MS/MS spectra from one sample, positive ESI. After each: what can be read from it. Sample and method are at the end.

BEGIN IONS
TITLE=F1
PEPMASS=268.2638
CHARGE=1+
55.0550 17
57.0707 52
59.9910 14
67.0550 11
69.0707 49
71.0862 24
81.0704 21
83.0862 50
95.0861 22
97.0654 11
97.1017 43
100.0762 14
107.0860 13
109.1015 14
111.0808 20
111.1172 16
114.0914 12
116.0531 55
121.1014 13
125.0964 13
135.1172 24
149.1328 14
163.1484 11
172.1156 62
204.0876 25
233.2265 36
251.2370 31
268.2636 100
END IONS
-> Ion formula C17H34NO+; adduct and structure open. Likely class: Fatty Acyls. RT = 9.1 min.
Peak formulas, by exact mass: 268.2636: precursor; 251.2370: C17H31O+; 233.2265: C17H29+; 135.1172: C10H15+; 125.0964: C8H13O+; 121.1014: C9H13+; 114.0914: C6H12NO+; 111.1172: C8H15+; 111.0808: C7H11O+; 109.1015: C8H13+; 107.0860: C8H11+; 100.0762: C5H10NO+; 97.1017: C7H13+; 97.0654: C6H9O+; 95.0861: C7H11+; 83.0862: C6H11+; 81.0704: C6H9+; 71.0862: C5H11+; 69.0707: C5H9+; 67.0550: C5H7+; 57.0707: C4H9+; 55.0550: C4H7+

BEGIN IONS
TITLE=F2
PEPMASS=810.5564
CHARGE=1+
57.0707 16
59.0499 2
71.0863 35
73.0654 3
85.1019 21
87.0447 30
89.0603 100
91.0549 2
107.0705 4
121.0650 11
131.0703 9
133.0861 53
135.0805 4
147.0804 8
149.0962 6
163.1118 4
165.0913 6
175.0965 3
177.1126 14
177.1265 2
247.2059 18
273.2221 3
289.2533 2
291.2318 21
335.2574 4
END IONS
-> Tentatively CCCCCCCCCc1ccc(OCCOCCOCCOCCOCCOCCOCCOCCOCCOCCOCCOCCOCCO)cc1 or a related isomer (C41H76O14, [M+NH4]+). RT = 6.7 min.
Peak formulas, by exact mass: 247.2059: C17H27O+; 177.1126: C8H17O4+; 165.0913: C10H13O2+; 163.1118: C11H15O+; 149.0962: C10H13O+; 147.0804: C10H11O+; 133.0861: C6H13O3+; 131.0703: C6H11O3+; 121.0650: C8H9O+; 89.0603: C4H9O2+; 87.0447: C4H7O2+; 85.1019: C6H13+; 71.0863: C5H11+; 57.0707: C4H9+
Ranked candidates for C41H76O14 [M+NH4]+: CCCCCCCCCc1ccc(OCCOCCOCCOCCOCCOCCOCCOCCOCCOCCOCCOCCOCCO)cc1: 0.23; CCCCCCC(C)(C)c1ccc(OCCOCCOCCOCCOCCOCCOCCOCCOCCOCCOCCOCCOCCO)cc1: 0.05; CCC(C)CCC(CC)c1ccc(OCCOCCOCCOCCOCCOCCOCCOCCOCCOCCOCCOCCOCCO)cc1: 0.05; CCCCCC(C)(CC)c1ccc(OCCOCCOCCOCCOCCOCCOCCOCCOCCOCCOCCOCCOCCO)cc1: 0.03; none of these: 0.64

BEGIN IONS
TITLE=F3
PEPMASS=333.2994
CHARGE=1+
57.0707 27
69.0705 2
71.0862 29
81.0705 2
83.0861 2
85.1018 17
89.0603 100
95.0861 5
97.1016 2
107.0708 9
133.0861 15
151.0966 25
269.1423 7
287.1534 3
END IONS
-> Tentatively 2-[2-(2-tridecoxyethoxy)ethoxy]ethanol, CCCCCCCCCCCCCOCCOCCOCCO or a related isomer (C19H40O4, [M+H]+). Likely class: Organooxygen compounds. RT = 7.6 min.
Peak formulas, by exact mass: 151.0966: C6H15O4+; 107.0708: C4H11O3+; 95.0861: C7H11+; 85.1018: C6H13+; 71.0862: C5H11+; 57.0707: C4H9+
Ranked candidates for C19H40O4 [M+H]+: 2-[2-(2-tridecoxyethoxy)ethoxy]ethanol, CCCCCCCCCCCCCOCCOCCOCCO: 0.63; 2-[2-[2-(11-methyldodecoxy)ethoxy]ethoxy]ethanol, CC(C)CCCCCCCCCCOCCOCCOCCO: 0.04; none of these: 0.33

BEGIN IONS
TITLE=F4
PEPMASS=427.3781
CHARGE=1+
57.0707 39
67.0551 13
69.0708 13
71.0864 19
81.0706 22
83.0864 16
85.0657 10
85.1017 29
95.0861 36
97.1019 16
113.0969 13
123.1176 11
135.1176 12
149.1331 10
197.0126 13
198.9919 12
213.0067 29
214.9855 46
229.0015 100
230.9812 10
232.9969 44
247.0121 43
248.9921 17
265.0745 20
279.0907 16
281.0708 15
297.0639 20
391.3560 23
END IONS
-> Ion formula probably C26H51O4+. RT = 9.0 min

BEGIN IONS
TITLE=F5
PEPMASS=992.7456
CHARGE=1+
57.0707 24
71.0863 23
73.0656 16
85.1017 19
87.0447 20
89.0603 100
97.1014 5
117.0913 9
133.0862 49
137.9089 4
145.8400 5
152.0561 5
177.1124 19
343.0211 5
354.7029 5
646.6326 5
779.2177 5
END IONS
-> Tentatively CCCCCCCCCCCCCCCCCCOCCOCCOCCOCCOCCOCCOCCOCCOCCOCCOCCOCCOCCOCCOCCOCCO or a related isomer (C50H102O17, [M+NH4]+). RT = 8.9 min.
Peak formulas, by exact mass: 177.1124: C8H17O4+; 152.0561: C4H10NO5+; 133.0862: C6H13O3+; 117.0913: C6H13O2+; 97.1014: C7H13+; 89.0603: C4H9O2+; 87.0447: C4H7O2+; 85.1017: C6H13+; 73.0656: C4H9O+; 71.0863: C5H11+; 57.0707: C4H9+
Ranked candidates for C50H102O17 [M+NH4]+: CCCCCCCCCCCCCCCCCCOCCOCCOCCOCCOCCOCCOCCOCCOCCOCCOCCOCCOCCOCCOCCOCCO: 0.40; CC(C)CCCCCCCCCCCCCCCOCCOCCOCCOCCOCCOCCOCCOCCOCCOCCOCCOCCOCCOCCOCCOCCO: 0.07; none of these: 0.53

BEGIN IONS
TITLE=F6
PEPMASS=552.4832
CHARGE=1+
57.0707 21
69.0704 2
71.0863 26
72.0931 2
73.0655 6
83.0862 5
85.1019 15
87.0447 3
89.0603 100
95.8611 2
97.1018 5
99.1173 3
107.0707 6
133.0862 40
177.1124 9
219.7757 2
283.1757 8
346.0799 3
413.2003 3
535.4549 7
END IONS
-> Tentatively CCCCCCCCCCCCCCCCCCOCCOCCOCCOCCOCCOCCO or a related isomer (C30H62O7, [M+NH4]+). Likely class: Organooxygen compounds. RT = 9.2 min.
Peak formulas, by exact mass: 283.1757: C12H27O7+; 107.0707: C4H11O3+; 97.1018: C7H13+; 85.1019: C6H13+; 83.0862: C6H11+; 73.0655: C4H9O+; 71.0863: C5H11+; 57.0707: C4H9+
Ranked candidates for C30H62O7 [M+NH4]+: CCCCCCCCCCCCCCCCCCOCCOCCOCCOCCOCCOCCO: 0.67; none of these: 0.33

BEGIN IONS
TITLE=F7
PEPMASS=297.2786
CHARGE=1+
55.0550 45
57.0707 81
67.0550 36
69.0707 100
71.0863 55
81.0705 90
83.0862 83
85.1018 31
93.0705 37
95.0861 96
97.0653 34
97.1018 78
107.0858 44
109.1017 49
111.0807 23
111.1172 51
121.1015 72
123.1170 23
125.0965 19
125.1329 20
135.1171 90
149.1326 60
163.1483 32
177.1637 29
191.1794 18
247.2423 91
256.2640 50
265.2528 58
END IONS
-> Tentatively the lipid FA 18:1 methyl ester (C19H36O2, [M+H]+). RT = 8.0 min.
Peak formulas, by exact mass: 265.2528: C18H33O+; 247.2423: C18H31+; 163.1483: C12H19+; 149.1326: C11H17+; 135.1171: C10H15+; 125.1329: C9H17+; 125.0965: C8H13O+; 121.1015: C9H13+; 111.1172: C8H15+; 111.0807: C7H11O+; 109.1017: C8H13+; 107.0858: C8H11+; 97.1018: C7H13+; 97.0653: C6H9O+; 95.0861: C7H11+; 93.0705: C7H9+; 85.1018: C6H13+; 83.0862: C6H11+; 81.0705: C6H9+; 71.0863: C5H11+; 69.0707: C5H9+; 67.0550: C5H7+; 57.0707: C4H9+; 55.0550: C4H7+

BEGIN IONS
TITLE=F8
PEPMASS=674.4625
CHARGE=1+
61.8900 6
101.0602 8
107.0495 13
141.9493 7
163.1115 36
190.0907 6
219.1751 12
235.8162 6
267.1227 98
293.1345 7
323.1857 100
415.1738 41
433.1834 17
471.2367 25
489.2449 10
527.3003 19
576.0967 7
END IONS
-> [M+NH4]+ of C39H60O8, probably CC(C)(C)c1cc(CCC(=O)OCC(CO)(CO)COC(=O)CCc2cc(C(C)(C)C)c(O)c(C(C)(C)C)c2)cc(C(C)(C)C)c1O. Likely class: Benzene and substituted derivatives. RT = 8.0 min.
Peak formulas, by exact mass: 323.1857: C18H27O5+; 293.1345: C23H17+; 267.1227: C14H19O5+; 219.1751: C15H23O+; 163.1115: C11H15O+; 107.0495: C7H7O+ hydroxybenzyl; 101.0602: C5H9O2+
Ranked candidates for C39H60O8 [M+NH4]+: CC(C)(C)c1cc(CCC(=O)OCC(CO)(CO)COC(=O)CCc2cc(C(C)(C)C)c(O)c(C(C)(C)C)c2)cc(C(C)(C)C)c1O: 0.76; none of these: 0.24

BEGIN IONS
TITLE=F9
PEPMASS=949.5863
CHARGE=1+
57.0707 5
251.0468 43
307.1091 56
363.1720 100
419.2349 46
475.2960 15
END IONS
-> Ion formula probably C56H87O8P2+. RT = 7.7 min.
Peak formulas, by exact mass: 475.2960: C21H49O7P2+; 307.1091: C9H25O7P2+; 251.0468: C12H12O4P+; 57.0707: C4H9+
Ranked candidates for C28H43O4P [2M+H]+: bis(2,4-ditert-butylphenyl) hydrogen phosphate, CC(C)(C)c1ccc(OP(=O)(O)Oc2ccc(C(C)(C)C)cc2C(C)(C)C)c(C(C)(C)C)c1: 0.30; none of these: 0.70

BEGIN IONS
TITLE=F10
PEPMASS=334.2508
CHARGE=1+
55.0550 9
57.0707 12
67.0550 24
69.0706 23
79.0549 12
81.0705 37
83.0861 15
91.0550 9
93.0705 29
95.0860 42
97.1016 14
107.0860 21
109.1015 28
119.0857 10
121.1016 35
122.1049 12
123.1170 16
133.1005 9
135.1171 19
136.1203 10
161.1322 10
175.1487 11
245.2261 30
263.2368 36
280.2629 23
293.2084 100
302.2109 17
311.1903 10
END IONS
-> By mass alone: 135.1171 C10H15+, 121.1016 C9H13+, 119.0857 C9H11+, 109.1015 C8H13+, 107.0860 C8H11+, 97.1016 C7H13+, 95.0860 C7H11+, 93.0705 C7H9+, 91.0550 C7H7+, 83.0861 C6H11+, 81.0705 C6H9+, 79.0549 C6H7+, 69.0706 C5H9+, 67.0550 C5H7+. RT = 6.5 min

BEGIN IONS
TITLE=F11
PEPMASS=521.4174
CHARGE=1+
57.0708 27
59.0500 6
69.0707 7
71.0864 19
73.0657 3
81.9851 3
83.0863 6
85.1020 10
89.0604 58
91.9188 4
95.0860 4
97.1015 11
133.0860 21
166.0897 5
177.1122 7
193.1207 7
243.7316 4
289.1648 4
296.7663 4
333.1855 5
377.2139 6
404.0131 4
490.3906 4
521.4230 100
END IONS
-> By mass alone: 133.0860 C6H13O3+, 97.1015 C7H13+, 95.0860 C7H11+, 89.0604 C4H9O2+, 85.1020 C6H13+, 83.0863 C6H11+, 69.0707 C5H9+. Often a marker: 133.0860 (polyethylene glycol unit), 89.0604 (polyethylene glycol unit); isomers are possible. RT = 8.9 min

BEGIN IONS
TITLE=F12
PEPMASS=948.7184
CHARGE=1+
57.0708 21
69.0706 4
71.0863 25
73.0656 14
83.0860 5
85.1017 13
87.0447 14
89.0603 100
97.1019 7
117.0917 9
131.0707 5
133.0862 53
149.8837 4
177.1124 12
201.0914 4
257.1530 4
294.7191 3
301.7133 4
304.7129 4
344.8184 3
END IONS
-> C48H102NO16+; most likely C48H98O16 as [M+NH4]+. No structure assigned. Likely class: Organooxygen compounds. RT = 9.0 min.
Peak formulas, by exact mass: 177.1124: C8H17O4+; 133.0862: C6H13O3+; 131.0707: C6H11O3+; 117.0917: C6H13O2+; 97.1019: C7H13+; 89.0603: C4H9O2+; 87.0447: C4H7O2+; 85.1017: C6H13+; 83.0860: C6H11+; 73.0656: C4H9O+; 71.0863: C5H11+; 57.0708: C4H9+
Ranked candidates for C48H98O16 [M+NH4]+: CCCCCCCCCCCCCCCCCCOCCOCCOCCOCCOCCOCCOCCOCCOCCOCCOCCOCCOCCOCCOCCO: 0.48; none of these: 0.52

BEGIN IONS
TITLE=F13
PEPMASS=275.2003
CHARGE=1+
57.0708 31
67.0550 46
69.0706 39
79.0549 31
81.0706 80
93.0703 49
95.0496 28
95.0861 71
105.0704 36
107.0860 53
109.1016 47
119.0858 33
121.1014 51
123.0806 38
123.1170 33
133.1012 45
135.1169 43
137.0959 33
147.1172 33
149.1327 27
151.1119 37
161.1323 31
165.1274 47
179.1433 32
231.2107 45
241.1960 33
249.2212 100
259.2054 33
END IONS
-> Ion formula C18H27O2+; adduct and structure open. Likely class: Fatty Acyls. RT = 6.0 min.
Peak formulas, by exact mass: 231.2107: C17H27+; 179.1433: C12H19O+; 165.1274: C11H17O+; 161.1323: C12H17+; 151.1119: C10H15O+; 149.1327: C11H17+; 147.1172: C11H15+; 137.0959: C9H13O+; 135.1169: C10H15+; 133.1012: C10H13+; 123.0806: C8H11O+; 121.1014: C9H13+; 119.0858: C9H11+; 109.1016: C8H13+; 107.0860: C8H11+; 105.0704: C8H9+; 95.0861: C7H11+; 95.0496: C6H7O+; 93.0703: C7H9+; 81.0706: C6H9+; 79.0549: C6H7+; 69.0706: C5H9+; 67.0550: C5H7+; 57.0708: C4H9+

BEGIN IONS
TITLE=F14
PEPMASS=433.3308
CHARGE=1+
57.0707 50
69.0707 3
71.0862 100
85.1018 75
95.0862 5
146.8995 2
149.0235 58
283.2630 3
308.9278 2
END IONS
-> C27H45O4+; most likely C27H44O4 as [M+H]+. No structure assigned. Likely class: Benzene and substituted derivatives. RT = 9.5 min.
Peak formulas, by exact mass: 149.0235: C8H5O3+; 95.0862: C7H11+; 85.1018: C6H13+; 71.0862: C5H11+; 57.0707: C4H9+
Ranked candidates for C27H44O4 [M+H]+: CC(C)CCCCCCCOC(=O)c1ccccc1C(=O)OCCCCCCC(C)C: 0.14; 2-O-decyl 1-O-nonyl benzene-1,2-dicarboxylate, CCCCCCCCCCOC(=O)c1ccccc1C(=O)OCCCCCCCCC: 0.09; none of these: 0.77

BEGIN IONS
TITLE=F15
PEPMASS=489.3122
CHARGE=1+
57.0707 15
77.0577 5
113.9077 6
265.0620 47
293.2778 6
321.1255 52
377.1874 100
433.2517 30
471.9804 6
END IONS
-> C29H46O4P+; most likely C29H45O4P as [M+H]+. No structure assigned. RT = 9.2 min

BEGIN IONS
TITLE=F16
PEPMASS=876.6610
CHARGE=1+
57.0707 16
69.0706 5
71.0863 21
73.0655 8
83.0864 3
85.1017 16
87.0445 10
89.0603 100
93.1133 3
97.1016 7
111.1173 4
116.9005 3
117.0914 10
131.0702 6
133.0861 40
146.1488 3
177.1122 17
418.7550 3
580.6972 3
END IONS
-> Tentatively CCCCCCCCCCCCCCCCOCCOCCOCCOCCOCCOCCOCCOCCOCCOCCOCCOCCOCCOCCO or a related isomer (C44H90O15, [M+NH4]+). Likely class: Organooxygen compounds. RT = 8.3 min.
Peak formulas, by exact mass: 177.1122: C8H17O4+; 133.0861: C6H13O3+; 131.0702: C6H11O3+; 117.0914: C6H13O2+; 97.1016: C7H13+; 89.0603: C4H9O2+; 87.0445: C4H7O2+; 85.1017: C6H13+; 73.0655: C4H9O+; 71.0863: C5H11+; 69.0706: C5H9+; 57.0707: C4H9+
Ranked candidates for C44H90O15 [M+NH4]+: CCCCCCCCCCCCCCCCOCCOCCOCCOCCOCCOCCOCCOCCOCCOCCOCCOCCOCCOCCO: 0.60; none of these: 0.40

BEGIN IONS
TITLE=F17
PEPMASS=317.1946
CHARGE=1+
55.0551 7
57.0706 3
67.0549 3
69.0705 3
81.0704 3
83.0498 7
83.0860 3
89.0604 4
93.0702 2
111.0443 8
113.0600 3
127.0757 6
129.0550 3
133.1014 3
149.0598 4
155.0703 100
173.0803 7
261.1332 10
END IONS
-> Ion formula probably C16H29O6+. RT = 6.4 min.
Peak formulas, by exact mass: 261.1332: C12H21O6+; 155.0703: C8H11O3+; 127.0757: C7H11O2+; 111.0443: C6H7O2+; 83.0498: C5H7O+; 55.0551: C4H7+
Ranked candidates for C16H30O7 [M+H-H2O]+: 6-[2-[2-(2-butoxyethoxy)ethoxy]ethoxy]-6-oxohexanoic acid, CCCCOCCOCCOCCOC(=O)CCCCC(=O)O: 0.18; CCCCOCCOCCOC(=O)CCCCC(=O)OCCO (in silico): 0.06; none of these: 0.76

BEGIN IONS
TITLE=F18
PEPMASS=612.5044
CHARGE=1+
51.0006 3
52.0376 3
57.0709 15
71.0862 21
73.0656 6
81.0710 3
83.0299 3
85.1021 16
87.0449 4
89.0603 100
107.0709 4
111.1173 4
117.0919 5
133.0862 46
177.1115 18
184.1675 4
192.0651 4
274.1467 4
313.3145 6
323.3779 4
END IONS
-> Tentatively CCCCCCCCCCCCCCCCOCCOCCOCCOCCOCCOCCOCCOCCO or a related isomer (C32H66O9, [M+NH4]+). Likely class: Organooxygen compounds. RT = 8.5 min.
Peak formulas, by exact mass: 117.0919: C6H13O2+; 111.1173: C8H15+; 87.0449: C4H7O2+; 85.1021: C6H13+; 73.0656: C4H9O+; 71.0862: C5H11+; 57.0709: C4H9+
Ranked candidates for C32H66O9 [M+NH4]+: CCCCCCCCCCCCCCCCOCCOCCOCCOCCOCCOCCOCCOCCO: 0.69; none of these: 0.31

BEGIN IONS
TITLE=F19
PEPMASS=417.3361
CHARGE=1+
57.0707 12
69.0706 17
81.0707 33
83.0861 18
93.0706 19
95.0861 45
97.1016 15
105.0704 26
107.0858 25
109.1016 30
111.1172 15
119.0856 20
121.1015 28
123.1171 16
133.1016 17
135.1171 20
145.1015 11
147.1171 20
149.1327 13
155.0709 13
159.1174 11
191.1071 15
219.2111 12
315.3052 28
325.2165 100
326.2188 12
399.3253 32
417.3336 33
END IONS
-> Ion formula C27H45O3+; adduct and structure open. RT = 8.0 min.
Peak formulas, by exact mass: 417.3336: precursor; 315.3052: C23H39+; 219.2111: C16H27+; 191.1071: C12H15O2+; 159.1174: C12H15+; 155.0709: C8H11O3+; 149.1327: C11H17+; 147.1171: C11H15+; 145.1015: C11H13+; 135.1171: C10H15+; 133.1016: C10H13+; 121.1015: C9H13+; 119.0856: C9H11+; 111.1172: C8H15+; 109.1016: C8H13+; 107.0858: C8H11+; 105.0704: C8H9+; 97.1016: C7H13+; 95.0861: C7H11+; 93.0706: C7H9+; 83.0861: C6H11+; 81.0707: C6H9+; 69.0706: C5H9+; 57.0707: C4H9+

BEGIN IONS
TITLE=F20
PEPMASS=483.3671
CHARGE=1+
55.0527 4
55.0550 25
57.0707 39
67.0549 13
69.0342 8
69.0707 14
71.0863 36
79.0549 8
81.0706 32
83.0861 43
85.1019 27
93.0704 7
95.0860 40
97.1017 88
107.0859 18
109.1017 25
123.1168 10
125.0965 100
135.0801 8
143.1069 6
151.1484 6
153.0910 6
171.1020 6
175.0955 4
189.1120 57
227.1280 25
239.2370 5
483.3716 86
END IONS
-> By mass alone: 171.1020 C9H15O3+, 151.1484 C11H19+, 143.1069 C8H15O2+, 125.0965 C8H13O+, 109.1017 C8H13+, 107.0859 C8H11+, 97.1017 C7H13+, 95.0860 C7H11+, 93.0704 C7H9+, 85.1019 C6H13+, 83.0861 C6H11+, 81.0706 C6H9+, 79.0549 C6H7+, 71.0863 C5H11+, 69.0707 C5H9+, 69.0342 C4H5O+, 67.0549 C5H7+. RT = 8.4 min

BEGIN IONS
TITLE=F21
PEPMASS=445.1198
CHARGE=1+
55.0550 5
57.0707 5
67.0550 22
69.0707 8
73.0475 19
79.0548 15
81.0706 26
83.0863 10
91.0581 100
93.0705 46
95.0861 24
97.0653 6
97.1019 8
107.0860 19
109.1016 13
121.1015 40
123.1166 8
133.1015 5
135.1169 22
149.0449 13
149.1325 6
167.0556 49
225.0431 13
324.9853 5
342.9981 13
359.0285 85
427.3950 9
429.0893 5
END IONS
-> By mass alone: 149.1325 C11H17+, 149.0449 C5H9O5+, 135.1169 C10H15+, 133.1015 C10H13+, 121.1015 C9H13+, 109.1016 C8H13+, 107.0860 C8H11+, 97.1019 C7H13+, 97.0653 C6H9O+, 95.0861 C7H11+, 93.0705 C7H9+, 83.0863 C6H11+, 81.0706 C6H9+, 79.0548 C6H7+, 69.0707 C5H9+, 67.0550 C5H7+. RT = 8.9 min

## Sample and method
Source: Homo sapiens
Acquired on: Q Exactive
Clinical group: Alzheimer's disease or chronic illness
Material: cerebrospinal fluid
Extract: methanol-water (4:1)
Method: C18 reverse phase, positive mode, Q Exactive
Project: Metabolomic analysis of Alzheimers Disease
Keywords: Alzheimer's, Plasma, CSF
